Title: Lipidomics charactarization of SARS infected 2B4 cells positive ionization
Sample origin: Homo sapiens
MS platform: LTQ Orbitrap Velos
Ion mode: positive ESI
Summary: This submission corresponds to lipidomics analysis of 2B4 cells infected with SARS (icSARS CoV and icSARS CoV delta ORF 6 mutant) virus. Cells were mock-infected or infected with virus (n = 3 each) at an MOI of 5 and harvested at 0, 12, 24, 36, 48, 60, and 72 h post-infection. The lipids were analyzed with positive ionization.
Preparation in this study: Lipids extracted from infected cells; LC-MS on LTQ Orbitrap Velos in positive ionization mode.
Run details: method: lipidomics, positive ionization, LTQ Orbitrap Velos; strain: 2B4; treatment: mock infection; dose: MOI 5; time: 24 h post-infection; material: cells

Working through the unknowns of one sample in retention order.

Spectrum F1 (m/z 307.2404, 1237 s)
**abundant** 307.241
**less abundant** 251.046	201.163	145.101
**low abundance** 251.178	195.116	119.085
Losses from the precursor: C4H8 to 251.178. By mass alone: 145.101 C11H13+. No confident formula. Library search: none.

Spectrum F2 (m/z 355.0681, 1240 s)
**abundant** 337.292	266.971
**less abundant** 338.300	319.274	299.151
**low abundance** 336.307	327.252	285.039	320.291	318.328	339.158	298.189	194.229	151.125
Likely siloxane background ion. This scan alone may not settle the call. (p = 0.93)

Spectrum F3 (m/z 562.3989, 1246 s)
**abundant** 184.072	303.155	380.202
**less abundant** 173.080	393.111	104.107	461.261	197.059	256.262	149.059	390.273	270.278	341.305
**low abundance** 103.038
By mass alone: 104.107 C5H14NO+, 103.038 C4H7O3+. No confident formula. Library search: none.

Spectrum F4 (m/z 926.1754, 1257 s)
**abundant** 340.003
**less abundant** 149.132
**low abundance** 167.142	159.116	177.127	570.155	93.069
By mass alone: 167.142 C11H19O+, 159.116 C12H15+, 149.132 C11H17+. No confident formula. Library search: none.

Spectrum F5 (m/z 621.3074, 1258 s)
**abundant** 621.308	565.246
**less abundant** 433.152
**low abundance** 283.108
Ion formula probably C33H51O7P2+. This spectrum alone may not be enough to confirm it. (p = 0.71).
Assigned peaks: 433.152 C19H31O7P2+ (loss of C14H20) | 565.246 C29H43O7P2+ (loss of C4H8) | 621.308 precursor

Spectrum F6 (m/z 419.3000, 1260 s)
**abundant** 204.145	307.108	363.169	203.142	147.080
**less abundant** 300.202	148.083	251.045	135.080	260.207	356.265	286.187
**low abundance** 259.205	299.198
By mass alone: 135.080 C9H11O+. No confident formula. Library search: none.

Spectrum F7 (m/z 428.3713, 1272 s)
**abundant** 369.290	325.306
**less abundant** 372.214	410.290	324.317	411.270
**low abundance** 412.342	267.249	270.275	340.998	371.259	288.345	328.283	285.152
Ion formula probably C25H50NO4+.

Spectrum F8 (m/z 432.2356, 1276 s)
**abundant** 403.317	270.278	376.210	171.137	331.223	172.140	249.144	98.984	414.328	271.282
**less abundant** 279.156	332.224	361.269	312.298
By mass alone: 171.137 C10H19O2+. No confident formula. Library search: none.

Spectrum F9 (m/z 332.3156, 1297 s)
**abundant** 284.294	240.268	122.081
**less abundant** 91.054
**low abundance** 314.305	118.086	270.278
Losses from the precursor: H2O to 314.305. Candidate ion formulas, none certain: C19H42NO3+ (score 0.78, explains 97%). The first would be C19H41NO3 as [M+H]+. If C19H42NO3+: peaks explained: 314.305 C19H40NO2+, 284.294 C18H38NO+, 270.278 C17H36NO+, 240.268 C16H34N+, 122.081 C4H12NO3+, 118.086 C5H12NO2+, 91.054 C7H7+. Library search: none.

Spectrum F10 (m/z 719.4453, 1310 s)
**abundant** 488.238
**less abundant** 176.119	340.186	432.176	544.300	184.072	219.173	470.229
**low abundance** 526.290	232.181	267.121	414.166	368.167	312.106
Candidate ion formulas, none certain: C39H63N2O10+ (score 0.12, explains 97%). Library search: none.

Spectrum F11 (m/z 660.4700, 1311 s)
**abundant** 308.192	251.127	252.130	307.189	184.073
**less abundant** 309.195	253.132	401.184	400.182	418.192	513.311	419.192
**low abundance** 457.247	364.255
No confident formula. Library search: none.

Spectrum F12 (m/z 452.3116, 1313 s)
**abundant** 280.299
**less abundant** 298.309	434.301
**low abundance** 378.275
A weak lead: LPE O-17:1, C22H46NO6P, [M+H]+. (p = 0.64).
Assigned peaks: 280.299 C19H38N+ (loss of C3H9O6P) | 298.309 C19H40NO+ (loss of C3H7O5P) | 378.275 C19H41NO4P+ (loss of C3H6O2) | 434.301 C22H45NO5P+ (loss of H2O)

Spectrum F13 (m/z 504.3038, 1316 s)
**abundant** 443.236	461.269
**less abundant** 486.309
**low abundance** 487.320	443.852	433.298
Ion formula C23H48NNaO7P+; adduct and structure open. This scan alone may not settle the call. Much of the strong signal is not assigned to this ion.

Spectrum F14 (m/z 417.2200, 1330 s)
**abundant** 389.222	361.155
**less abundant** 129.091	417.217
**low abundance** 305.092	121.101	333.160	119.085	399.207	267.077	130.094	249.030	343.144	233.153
By mass alone: 129.091 C7H13O2+, 121.101 C9H13+, 119.085 C9H11+. No confident formula. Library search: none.

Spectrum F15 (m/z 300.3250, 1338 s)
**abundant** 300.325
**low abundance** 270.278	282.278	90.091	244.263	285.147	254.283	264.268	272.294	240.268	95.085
Ion formula probably C19H42NO+. This scan alone may not settle the call. (p = 0.90).
Assigned peaks: 90.091 C4H12NO+ | 95.085 C7H11+ | 240.268 C16H34N+ (loss of C3H8O) | 244.263 C15H34NO+ (loss of C4H8) | 254.283 C17H36N+ (loss of C2H6O) | 270.278 C17H36NO+ (loss of C2H6) | 272.294 C17H38NO+ (loss of C2H4) | 300.325 precursor

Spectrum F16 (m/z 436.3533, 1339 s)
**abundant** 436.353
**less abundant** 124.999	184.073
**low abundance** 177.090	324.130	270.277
Likely formula C23H50NO4P ([M+H]+, ion C23H51NO4P+). (p = 0.82).
Chance of each structure: 0.48 2-[hydroxy(octadecoxy)phosphoryl]oxyethyl-trimethylazanium, CCCCCCCCCCCCCCCCCCOP(=O)([O-])OCC[N+](C)(C)C as [M+H]+ | 0.05 CCCCCCCCCCCCCCCCC(C)OP(=O)(O)OCC[N+](C)(C)C as [M+H]+ | 0.47 not listed
Assigned peaks: 124.999 C2H6O4P+ | 184.073 C5H15NO4P+ | 436.353 precursor

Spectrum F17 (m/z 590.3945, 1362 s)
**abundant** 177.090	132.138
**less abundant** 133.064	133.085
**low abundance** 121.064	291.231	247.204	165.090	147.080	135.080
By mass alone: 133.085 C6H13O3+, 132.138 C7H18NO+, 121.064 C8H9O+. No confident formula. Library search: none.

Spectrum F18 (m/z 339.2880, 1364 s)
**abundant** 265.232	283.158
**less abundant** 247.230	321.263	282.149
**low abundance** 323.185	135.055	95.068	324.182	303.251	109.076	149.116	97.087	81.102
Ion formula C21H39O3+; adduct and structure open. This scan alone may not settle the call. Much of the strong signal is not assigned to this ion.

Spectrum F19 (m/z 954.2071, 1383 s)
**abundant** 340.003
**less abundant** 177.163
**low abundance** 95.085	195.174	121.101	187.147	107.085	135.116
By mass alone: 121.101 C9H13+, 95.085 C7H11+. No confident formula. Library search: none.

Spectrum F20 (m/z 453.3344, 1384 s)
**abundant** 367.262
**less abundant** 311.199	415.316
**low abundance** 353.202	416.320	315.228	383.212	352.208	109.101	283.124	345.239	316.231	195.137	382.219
Ion formula probably C30H45O3+. (p = 0.78).
Assigned peaks: 109.101 C8H13+ | 311.199 C21H27O2+ (loss of C9H18O) | 367.262 C25H35O2+ (loss of C5H10O)

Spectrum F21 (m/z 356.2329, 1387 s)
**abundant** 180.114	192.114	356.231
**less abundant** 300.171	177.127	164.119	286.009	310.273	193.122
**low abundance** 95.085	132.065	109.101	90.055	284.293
Losses from the precursor: C4H8 to 300.171. By mass alone: 132.065 C5H10NO3+, 109.101 C8H13+, 95.085 C7H11+, 90.055 C3H8NO2+. No confident formula. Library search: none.

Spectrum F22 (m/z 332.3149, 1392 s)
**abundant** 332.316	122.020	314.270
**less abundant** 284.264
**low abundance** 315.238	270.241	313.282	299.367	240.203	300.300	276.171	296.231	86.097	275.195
Ion formula probably C19H42NO3+. This scan alone may not settle the call. Much of the strong signal is not assigned to this ion.

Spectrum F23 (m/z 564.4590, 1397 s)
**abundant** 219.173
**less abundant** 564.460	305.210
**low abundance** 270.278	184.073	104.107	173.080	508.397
Candidate ion formulas, none certain: C34H62NO5+ (score 0.89, explains 100%). If C34H62NO5+: main product ions: 508.397 C30H54NO5+, 305.210 C19H29O3+, 270.278 C17H36NO+, 219.173 C15H23O+, 173.080 C8H13O4+. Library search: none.

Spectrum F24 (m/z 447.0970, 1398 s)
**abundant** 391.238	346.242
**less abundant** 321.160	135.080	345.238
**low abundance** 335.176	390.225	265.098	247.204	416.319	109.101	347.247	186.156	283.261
By mass alone: 135.080 C9H11O+, 109.101 C8H13+. No confident formula. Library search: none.

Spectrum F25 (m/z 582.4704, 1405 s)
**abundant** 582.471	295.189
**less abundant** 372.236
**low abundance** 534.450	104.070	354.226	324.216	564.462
Ion formula probably C34H64NO6+. This scan alone may not settle the call. (p = 0.70).
Assigned peaks: 104.070 C4H10NO2+ | 295.189 C17H27O4+ | 324.216 C18H30NO4+ | 354.226 C19H32NO5+ | 372.236 C19H34NO6+ | 534.450 C33H60NO4+ (loss of CH4O2) | 582.471 precursor

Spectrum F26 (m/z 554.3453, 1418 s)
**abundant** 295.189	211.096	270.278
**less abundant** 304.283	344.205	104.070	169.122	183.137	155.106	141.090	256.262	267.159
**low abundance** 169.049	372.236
Candidate ion formulas, none certain: C33H48NO6+ (score 0.72, explains 94%). If C33H48NO6+: fragments: 372.236 C19H34NO6+, 344.205 C17H30NO6+, 304.283 C17H38NO3+, 295.189 C17H27O4+, 270.278 C17H36NO+, 267.159 C15H23O4+, 256.262 C16H34NO+, 211.096 C11H15O4+, 183.137 C11H19O2+, 169.122 C10H17O2+, 169.049 C8H9O4+, 155.106 C9H15O2+, 141.090 C8H13O2+, 104.070 C4H10NO2+. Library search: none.

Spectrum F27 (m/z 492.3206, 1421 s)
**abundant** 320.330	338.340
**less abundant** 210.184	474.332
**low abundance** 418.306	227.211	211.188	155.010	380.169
Ion formula probably C28H47NO4P+. Another ion of the same compound would help confirm this. (p = 0.76).
Assigned peaks: 210.184 C13H24NO+ | 320.330 C22H42N+ (loss of C6H5O4P) | 338.340 C22H44NO+ (loss of C6H3O3P)

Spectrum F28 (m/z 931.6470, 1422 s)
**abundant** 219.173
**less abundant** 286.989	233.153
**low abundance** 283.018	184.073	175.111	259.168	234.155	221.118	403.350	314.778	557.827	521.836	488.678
A weak lead: LPE O-18:1, C23H48NO6P, [2M+H]+. Another ion of the same compound would help confirm this. (p = 0.65).
Assigned peaks: 175.111 C12H15O+ | 184.073 C5H15NO4P+ | 219.173 C15H23O+ | 233.153 C15H21O2+ | 403.350 C22H47N2O4+

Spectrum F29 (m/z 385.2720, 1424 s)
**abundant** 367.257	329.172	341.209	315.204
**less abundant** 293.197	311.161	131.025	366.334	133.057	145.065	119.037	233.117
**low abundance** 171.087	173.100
Ion formula probably C25H37O3+. Much of the strong signal is not assigned to this ion.
